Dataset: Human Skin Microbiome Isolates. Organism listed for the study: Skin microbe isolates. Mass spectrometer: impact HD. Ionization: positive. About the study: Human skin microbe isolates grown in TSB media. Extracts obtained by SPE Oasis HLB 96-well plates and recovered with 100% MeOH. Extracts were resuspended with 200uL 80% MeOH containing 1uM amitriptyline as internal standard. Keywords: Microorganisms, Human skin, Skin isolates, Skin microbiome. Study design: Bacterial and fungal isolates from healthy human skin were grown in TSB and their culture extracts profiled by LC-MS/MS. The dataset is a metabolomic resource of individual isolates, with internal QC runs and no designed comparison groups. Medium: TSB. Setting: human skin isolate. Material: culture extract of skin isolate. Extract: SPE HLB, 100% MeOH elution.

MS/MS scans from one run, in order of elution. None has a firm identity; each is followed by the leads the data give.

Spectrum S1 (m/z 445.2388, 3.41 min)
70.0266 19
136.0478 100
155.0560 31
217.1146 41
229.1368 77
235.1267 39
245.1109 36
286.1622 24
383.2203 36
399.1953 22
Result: Probably not a sample metabolite as such: magnesium adduct ion, MgC17H38N2O8Na+.

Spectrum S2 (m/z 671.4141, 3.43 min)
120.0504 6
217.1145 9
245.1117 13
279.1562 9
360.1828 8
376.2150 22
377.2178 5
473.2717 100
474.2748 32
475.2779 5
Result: Best ion formula, uncertain: C35H55N6O7+. The call may need more than this one scan.
Peaks:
- 473.2717 = C20H37N6O7+ loss of C15H18
- 376.2150 = C24H28N2O2+•
- 360.1828 = C21H22N5O+
- 279.1562 = C12H19N6O2+
- 245.1117 = C8H15N5O4+•

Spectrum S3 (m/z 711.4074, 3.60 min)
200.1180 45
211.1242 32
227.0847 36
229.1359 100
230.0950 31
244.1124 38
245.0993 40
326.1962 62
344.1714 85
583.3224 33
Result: No confident formula. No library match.

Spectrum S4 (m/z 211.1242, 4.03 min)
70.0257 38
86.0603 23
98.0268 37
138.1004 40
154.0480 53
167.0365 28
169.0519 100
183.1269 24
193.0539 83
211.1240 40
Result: No confident formula. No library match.

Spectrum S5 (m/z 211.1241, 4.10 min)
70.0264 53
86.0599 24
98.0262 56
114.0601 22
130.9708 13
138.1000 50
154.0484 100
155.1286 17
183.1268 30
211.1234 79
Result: No confident formula. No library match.

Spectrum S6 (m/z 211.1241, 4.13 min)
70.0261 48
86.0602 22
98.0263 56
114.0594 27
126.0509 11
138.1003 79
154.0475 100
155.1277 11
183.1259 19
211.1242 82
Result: No confident formula. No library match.

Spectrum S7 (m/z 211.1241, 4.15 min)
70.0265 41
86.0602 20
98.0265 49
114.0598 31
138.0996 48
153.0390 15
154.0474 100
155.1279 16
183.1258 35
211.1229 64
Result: No confident formula. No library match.

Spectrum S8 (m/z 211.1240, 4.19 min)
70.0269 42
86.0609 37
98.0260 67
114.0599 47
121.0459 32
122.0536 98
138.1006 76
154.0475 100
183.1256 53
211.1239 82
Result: No confident formula. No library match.
